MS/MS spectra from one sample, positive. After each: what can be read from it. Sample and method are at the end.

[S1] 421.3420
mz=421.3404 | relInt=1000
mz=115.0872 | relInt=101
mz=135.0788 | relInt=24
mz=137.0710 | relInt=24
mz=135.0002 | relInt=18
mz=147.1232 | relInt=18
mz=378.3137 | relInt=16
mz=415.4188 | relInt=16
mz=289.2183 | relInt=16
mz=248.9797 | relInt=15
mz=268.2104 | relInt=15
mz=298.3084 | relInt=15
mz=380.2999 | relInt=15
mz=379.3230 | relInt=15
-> Low-mass fragments fit 147.1232 C5H15N4O+, 115.0872 C5H11N2O+. Formula candidates: C25H45N2O3+ (score 0.15, explains 64%). tR 786 s.

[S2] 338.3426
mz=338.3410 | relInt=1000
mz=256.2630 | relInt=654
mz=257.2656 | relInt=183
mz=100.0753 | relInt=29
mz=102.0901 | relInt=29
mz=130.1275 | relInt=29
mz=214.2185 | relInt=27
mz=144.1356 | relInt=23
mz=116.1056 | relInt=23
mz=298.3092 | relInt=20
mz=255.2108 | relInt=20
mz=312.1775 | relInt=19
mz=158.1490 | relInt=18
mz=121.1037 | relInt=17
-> [M+H]+ of C22H43NO; a weak lead is N-cyclohexylhexadecanamide, CCCCCCCCCCCCCCCC(=O)NC1CCCCC1 or something close to it. A better scan would help confirm this. tR 786 s.
Chance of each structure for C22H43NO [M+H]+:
- N-cyclohexylhexadecanamide, CCCCCCCCCCCCCCCC(=O)NC1CCCCC1, p=0.67
- something else, p=0.33
Annotated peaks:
- 100.0753 C5H10NO+
- 102.0901 C5H12NO+
- 214.2185 C13H28NO+
- 256.2630 C16H34NO+ (C6H10 lost)
- 338.3410 precursor

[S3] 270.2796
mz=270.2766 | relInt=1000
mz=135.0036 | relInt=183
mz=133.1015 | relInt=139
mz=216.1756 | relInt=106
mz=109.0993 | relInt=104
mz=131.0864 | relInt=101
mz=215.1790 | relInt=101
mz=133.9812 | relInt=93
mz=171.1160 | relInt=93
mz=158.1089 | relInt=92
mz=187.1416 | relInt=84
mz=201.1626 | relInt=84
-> Ion formula probably C17H36NO+. A better scan would help confirm this. tR 787 s.

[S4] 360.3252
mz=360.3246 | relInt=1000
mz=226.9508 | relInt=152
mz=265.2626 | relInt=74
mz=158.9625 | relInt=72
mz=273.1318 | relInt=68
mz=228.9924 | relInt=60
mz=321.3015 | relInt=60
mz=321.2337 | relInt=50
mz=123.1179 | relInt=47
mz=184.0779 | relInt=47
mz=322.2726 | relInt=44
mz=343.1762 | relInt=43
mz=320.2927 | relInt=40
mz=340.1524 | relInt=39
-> Ion formula probably C22H43NNaO+. Another ion of the same compound would help confirm this. tR 788 s.

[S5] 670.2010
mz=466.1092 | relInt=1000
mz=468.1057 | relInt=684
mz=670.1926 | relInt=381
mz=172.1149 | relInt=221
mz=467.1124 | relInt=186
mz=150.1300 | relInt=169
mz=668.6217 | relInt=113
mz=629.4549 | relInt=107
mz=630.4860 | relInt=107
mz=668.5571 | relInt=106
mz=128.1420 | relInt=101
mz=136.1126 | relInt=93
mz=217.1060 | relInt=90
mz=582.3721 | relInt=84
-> Low-mass fragments fit 136.1126 C9H14N+, 128.1420 C8H18N+. tR 791 s.

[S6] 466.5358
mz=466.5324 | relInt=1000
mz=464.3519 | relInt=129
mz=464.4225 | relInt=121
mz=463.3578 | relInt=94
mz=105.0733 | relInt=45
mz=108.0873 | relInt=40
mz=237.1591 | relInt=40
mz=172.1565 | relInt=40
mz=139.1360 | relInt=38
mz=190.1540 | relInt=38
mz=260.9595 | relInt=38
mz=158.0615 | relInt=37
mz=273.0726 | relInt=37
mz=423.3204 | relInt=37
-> Ion formula probably C32H68N+. tR 791 s.

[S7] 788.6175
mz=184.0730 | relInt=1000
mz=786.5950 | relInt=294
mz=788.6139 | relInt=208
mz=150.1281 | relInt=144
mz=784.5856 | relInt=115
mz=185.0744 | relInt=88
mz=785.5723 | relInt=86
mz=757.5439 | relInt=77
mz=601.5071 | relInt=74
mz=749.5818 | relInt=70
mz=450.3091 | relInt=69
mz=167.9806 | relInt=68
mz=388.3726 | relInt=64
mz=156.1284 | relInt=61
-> Likely formula C44H86NO8P ([M+H]+, ion C44H87NO8P+). tR 792 s.
Annotated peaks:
- 150.1281 C10H16N+
- 184.0730 C5H15NO4P+
- 788.6139 precursor

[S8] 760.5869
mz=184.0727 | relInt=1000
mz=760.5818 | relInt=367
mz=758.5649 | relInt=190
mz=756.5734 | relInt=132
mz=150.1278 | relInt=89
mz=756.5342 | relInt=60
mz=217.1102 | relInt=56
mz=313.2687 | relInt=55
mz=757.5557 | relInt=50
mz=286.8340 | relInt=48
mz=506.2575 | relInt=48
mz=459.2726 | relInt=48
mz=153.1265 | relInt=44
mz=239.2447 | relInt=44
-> Probably PC 34:1, C42H82NO8P, as [M+H]+. tR 793 s.
Annotated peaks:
- 150.1278 C10H16N+
- 153.1265 C10H17O+
- 184.0727 C5H15NO4P+
- 760.5818 precursor

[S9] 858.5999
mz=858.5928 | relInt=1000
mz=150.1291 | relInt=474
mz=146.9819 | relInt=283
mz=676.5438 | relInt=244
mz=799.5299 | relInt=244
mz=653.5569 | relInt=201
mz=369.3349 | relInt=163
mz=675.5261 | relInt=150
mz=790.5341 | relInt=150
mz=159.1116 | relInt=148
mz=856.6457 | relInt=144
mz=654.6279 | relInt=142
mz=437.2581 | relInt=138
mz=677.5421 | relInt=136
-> Precursor loses C5H8 to 790.5341. Low-mass fragments fit 150.1291 C10H16N+. tR 794 s.

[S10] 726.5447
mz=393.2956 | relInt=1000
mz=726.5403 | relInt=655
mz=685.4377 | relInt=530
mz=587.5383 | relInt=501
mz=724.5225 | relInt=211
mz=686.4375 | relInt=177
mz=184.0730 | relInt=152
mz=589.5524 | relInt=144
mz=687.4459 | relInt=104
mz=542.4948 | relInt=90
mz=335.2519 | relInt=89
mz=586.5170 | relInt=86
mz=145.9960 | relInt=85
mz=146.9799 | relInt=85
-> A weak lead: PE O-34:1, C39H78NO7P, [M+Na]+. Another ion of the same compound would help confirm this. tR 795 s.
Annotated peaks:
- 145.9960 C2H6NNaO3P+
- 587.5383 C37H72NaO3+
- 589.5524 C37H74NaO3+
- 726.5403 precursor

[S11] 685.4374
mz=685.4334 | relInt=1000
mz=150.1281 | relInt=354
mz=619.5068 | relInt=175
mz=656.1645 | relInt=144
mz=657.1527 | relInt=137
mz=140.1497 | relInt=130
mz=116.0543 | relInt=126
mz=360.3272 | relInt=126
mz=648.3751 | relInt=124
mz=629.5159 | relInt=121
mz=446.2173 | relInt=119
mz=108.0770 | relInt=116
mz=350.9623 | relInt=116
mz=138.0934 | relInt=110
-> Ion formula probably C42H63NaO4P+. Another ion of the same compound would help confirm this. Much of the strong signal is not assigned to this ion. tR 795 s.

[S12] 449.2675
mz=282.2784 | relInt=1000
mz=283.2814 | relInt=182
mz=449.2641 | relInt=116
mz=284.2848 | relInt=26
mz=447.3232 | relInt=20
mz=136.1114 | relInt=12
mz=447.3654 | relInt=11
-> Likely formula C25H40N2OS2 ([M+H]+, ion C25H41N2OS2+). tR 800 s.
Chance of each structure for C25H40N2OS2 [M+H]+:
- CCCCCCCCCCCCCCCC(=O)NCCSc1nc2ccccc2s1 (in silico), p=0.21
- something else, p=0.79
Annotated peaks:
- 282.2784 C18H36NO+
- 449.2641 precursor

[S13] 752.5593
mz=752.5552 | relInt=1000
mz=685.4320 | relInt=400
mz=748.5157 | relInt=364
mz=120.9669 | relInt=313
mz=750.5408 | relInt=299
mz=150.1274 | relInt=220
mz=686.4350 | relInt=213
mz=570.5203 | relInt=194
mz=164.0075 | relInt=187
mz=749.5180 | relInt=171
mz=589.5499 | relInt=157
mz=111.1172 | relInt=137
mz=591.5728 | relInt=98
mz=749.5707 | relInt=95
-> Ion formula probably C41H80NNaO7P+. Class: Glycerophospholipids. Another ion of the same compound would help confirm this. tR 802 s.
Annotated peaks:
- 111.1172 C8H15+
- 120.9669 C2H2O4P+
- 150.1274 C10H16N+
- 164.0075 C2H8NNaO4P+
- 752.5552 precursor

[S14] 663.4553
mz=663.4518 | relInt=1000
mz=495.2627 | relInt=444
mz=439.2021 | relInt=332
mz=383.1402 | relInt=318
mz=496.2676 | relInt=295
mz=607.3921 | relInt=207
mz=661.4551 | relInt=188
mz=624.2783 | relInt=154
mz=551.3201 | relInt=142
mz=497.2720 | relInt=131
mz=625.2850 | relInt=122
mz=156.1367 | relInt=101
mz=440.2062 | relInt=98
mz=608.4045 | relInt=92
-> Likely formula C42H63O4P ([M+H]+, ion C42H64O4P+). tR 805 s.

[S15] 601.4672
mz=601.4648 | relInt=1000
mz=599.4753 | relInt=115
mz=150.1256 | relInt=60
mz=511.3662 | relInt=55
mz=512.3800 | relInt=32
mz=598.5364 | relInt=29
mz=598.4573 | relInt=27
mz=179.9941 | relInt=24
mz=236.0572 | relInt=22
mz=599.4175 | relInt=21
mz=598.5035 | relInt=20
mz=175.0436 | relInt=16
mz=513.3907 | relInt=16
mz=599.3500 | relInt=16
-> Unassigned. tR 805 s.

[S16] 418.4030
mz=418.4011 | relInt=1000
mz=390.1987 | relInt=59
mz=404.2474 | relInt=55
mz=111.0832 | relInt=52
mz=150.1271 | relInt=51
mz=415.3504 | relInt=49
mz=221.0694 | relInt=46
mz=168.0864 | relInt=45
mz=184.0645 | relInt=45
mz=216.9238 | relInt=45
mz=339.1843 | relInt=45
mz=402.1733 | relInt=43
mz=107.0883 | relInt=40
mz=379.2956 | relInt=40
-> Ion formula probably C26H53NNaO+. Another ion of the same compound would help confirm this. tR 808 s.

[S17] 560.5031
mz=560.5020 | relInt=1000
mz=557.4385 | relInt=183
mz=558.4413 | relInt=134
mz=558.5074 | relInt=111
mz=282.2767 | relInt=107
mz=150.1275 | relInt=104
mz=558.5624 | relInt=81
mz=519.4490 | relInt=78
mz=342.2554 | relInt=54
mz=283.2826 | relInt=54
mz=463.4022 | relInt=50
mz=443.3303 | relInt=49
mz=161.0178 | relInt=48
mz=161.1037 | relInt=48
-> Ion formula C34H67NNaO3+; adduct and structure open. Another ion of the same compound would help confirm this. tR 809 s.

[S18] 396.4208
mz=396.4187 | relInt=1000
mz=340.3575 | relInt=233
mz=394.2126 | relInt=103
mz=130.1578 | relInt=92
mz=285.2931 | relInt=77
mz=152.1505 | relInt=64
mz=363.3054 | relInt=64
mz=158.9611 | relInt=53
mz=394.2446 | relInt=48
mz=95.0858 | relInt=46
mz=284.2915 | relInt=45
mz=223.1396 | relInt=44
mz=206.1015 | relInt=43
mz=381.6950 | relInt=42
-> Ion formula probably C26H54NO+. tR 810 s.

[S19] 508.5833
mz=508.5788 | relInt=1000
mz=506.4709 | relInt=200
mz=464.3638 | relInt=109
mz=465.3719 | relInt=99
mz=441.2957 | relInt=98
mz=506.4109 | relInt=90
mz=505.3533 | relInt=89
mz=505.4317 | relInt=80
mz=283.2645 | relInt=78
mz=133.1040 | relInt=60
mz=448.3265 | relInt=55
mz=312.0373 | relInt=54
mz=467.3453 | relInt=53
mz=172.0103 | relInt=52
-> Not annotated. tR 810 s.

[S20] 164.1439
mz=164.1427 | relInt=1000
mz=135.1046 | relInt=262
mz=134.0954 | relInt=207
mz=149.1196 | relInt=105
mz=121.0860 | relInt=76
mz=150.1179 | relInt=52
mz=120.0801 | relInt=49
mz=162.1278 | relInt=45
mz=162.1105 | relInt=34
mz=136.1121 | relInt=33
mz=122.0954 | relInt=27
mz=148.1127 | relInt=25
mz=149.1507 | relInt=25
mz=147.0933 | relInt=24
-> Likely formula C11H17N ([M+H]+, ion C11H18N+). Class: Pyridines and derivatives. A better scan would help confirm this. tR 813 s.
Annotated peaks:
- 120.0801 C8H10N+ (C3H8 lost)
- 122.0954 C8H12N+ (C3H6 lost)
- 134.0954 C9H12N+ (C2H6 lost)
- 136.1121 C9H14N+ (C2H4 lost)
- 148.1127 C10H14N+ (CH4 lost)
- 164.1427 precursor

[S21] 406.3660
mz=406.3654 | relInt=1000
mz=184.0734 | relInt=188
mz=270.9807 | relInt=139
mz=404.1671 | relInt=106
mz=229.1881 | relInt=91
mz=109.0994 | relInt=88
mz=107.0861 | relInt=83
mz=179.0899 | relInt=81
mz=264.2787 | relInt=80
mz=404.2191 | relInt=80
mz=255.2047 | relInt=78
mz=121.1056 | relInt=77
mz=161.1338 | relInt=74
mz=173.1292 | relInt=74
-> Low-mass fragments fit 107.0861 C8H11+. tR 813 s.

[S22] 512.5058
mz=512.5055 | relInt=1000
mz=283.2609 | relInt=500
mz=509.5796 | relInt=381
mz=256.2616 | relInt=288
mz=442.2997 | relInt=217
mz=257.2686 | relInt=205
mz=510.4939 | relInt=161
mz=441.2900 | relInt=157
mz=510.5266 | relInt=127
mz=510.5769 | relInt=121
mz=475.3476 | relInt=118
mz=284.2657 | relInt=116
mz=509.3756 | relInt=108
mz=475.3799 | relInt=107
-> Ion formula probably C32H66NO3+. tR 814 s.

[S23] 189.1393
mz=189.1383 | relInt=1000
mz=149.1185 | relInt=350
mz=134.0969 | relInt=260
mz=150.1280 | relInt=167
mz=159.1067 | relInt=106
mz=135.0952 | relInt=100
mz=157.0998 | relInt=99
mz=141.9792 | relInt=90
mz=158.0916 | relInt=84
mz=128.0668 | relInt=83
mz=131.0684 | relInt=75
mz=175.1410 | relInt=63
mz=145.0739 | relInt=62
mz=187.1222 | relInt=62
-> Likely formula C12H16N2 ([M+H]+, ion C12H17N2+). tR 814 s.

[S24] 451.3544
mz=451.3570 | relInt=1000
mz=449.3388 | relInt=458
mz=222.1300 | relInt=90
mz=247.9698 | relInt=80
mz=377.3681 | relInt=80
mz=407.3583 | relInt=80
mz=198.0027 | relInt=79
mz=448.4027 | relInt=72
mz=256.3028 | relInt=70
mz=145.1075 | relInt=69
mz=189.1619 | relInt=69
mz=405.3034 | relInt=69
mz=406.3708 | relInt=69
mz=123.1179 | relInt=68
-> Precursor loses CO2 to 407.3583. Low-mass fragments fit 123.1179 C9H15+. tR 815 s.

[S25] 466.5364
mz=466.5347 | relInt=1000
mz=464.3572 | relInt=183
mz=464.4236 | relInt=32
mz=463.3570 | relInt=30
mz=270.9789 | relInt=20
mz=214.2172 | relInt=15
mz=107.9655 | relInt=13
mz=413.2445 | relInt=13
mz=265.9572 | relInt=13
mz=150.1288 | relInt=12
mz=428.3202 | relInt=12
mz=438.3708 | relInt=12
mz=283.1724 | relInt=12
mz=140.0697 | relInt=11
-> Ion formula probably C32H68N+. tR 817 s.

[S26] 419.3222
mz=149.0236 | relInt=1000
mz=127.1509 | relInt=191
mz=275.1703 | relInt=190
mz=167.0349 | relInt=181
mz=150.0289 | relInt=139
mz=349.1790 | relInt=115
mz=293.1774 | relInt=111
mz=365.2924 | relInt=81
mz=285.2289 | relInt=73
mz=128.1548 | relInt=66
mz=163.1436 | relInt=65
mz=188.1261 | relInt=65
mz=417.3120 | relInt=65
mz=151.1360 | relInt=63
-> Likely formula C26H42O4 ([M+H]+, ion C26H43O4+). Class: Benzene and substituted derivatives. A better scan would help confirm this. tR 818 s.
Chance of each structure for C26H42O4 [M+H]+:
- Diisononyl phthalate, CC(C)CCCCCCOC(=O)c1ccccc1C(=O)OCCCCCCC(C)C, p=0.09
- Dinonyl phthalate, CCCCCCCCCOC(=O)c1ccccc1C(=O)OCCCCCCCCC, p=0.03
- Di(2-nonyl) phthalate, CCCCCCCC(C)OC(=O)c1ccccc1C(=O)OC(C)CCCCCCC, p=0.03
- Octyl decyl phthalate, CCCCCCCCCCOC(=O)c1ccccc1C(=O)OCCCCCCCC, p=0.03
- bis(7-methyloctan-2-yl) benzene-1,2-dicarboxylate, CC(C)CCCCC(C)OC(=O)c1ccccc1C(=O)OC(C)CCCCC(C)C, p=0.03
- something else, p=0.79
Annotated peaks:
- 149.0236 C8H5O3+
- 167.0349 C8H7O4+
- 293.1774 C17H25O4+

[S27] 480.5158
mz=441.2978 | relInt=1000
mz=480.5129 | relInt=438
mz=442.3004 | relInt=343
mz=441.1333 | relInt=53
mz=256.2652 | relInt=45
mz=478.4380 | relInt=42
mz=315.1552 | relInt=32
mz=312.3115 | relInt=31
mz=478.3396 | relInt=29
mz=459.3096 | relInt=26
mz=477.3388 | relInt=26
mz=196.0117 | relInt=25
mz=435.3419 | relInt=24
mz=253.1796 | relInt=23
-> Ion formula probably C32H66NO+. Much of the strong signal is not assigned to this ion. tR 820 s.

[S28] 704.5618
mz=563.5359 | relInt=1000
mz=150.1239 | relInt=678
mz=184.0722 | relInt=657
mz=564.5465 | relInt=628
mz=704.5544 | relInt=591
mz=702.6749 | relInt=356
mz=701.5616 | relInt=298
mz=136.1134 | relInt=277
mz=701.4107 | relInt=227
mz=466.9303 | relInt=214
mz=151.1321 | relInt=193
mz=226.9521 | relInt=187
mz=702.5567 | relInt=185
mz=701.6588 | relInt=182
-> Ion formula probably C39H79NO7P+. tR 820 s.

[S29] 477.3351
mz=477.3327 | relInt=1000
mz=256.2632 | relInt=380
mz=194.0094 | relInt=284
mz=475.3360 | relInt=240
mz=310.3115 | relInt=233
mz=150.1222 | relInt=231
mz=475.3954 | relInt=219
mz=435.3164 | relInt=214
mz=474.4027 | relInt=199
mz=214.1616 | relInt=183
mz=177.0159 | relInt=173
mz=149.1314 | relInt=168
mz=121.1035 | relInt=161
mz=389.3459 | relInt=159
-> Ion formula probably C27H45N2O5+. tR 820 s.

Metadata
Source given for the study: mixed oral bacterial isolates
Acquired on: maXis
Preparation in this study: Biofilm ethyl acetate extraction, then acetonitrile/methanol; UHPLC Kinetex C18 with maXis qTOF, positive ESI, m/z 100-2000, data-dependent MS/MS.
Material: biofilm extract
Title: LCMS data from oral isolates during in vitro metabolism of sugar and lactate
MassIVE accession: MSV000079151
